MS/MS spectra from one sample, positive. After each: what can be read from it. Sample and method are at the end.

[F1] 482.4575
[200.2015, 3]  [237.2388, 4]  [252.2672, 5]  [254.2468, 3]  [264.2675, 100](C18H34N+)  [265.2720, 17]  [282.2764, 12]  [446.4398, 6]  [464.4461, 60](C30H58NO2+ (loss of H2O))  [465.4507, 23]
A weak lead: Cer 30:1;O2, C30H59NO3, [M+H]+. (p = 0.61). Observed at 520 s.

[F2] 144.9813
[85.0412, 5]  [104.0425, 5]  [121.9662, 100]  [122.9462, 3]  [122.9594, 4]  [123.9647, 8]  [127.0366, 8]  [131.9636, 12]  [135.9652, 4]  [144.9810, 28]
Likely inorganic or metal-containing ion. (p = 0.80). Observed at 509 s.

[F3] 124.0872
[81.8754, 2]  [83.0603, 5](C4H7N2+ (loss of C2H3N))  [115.9642, 3]  [124.0861, 100](C6H10N3+ (precursor))
The ion is C6H10N3+. A better scan would help confirm this. (p = 0.98). Observed at 506 s.

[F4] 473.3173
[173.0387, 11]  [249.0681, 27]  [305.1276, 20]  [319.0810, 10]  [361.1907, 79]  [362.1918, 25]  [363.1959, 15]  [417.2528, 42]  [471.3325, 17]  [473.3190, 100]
Tentative composition C29H46O3P+. A better scan would help confirm this. Observed at 493 s.

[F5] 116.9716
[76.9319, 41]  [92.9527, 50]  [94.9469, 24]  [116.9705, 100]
Likely inorganic or metal-containing ion. (p = 0.80). Observed at 515 s.

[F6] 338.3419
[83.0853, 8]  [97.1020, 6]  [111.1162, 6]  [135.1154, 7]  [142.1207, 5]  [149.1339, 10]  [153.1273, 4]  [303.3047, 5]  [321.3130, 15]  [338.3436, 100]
The ion is C22H44NO+. A better scan would help confirm this. Observed at 495 s.

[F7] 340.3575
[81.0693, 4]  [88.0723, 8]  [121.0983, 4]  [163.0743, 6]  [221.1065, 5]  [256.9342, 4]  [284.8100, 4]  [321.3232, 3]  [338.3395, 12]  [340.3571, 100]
Tentative composition C22H46NO+. A better scan would help confirm this. Observed at 507 s.

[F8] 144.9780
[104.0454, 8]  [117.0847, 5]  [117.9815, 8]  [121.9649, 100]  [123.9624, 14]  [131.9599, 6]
Likely inorganic or metal-containing ion. (p = 0.80). Observed at 497 s.

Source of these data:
Sample origin: Homo sapiens
MS platform: impact
Study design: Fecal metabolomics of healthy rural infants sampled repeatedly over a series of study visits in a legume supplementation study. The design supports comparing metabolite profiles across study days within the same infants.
Extract: ethanol-water (9:1)
Material: feces
Time: day 0
Clinical group: healthy
Method: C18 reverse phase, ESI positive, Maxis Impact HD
Project: Malawi Legume Study
Tags: Stool, metabolomics
Accession: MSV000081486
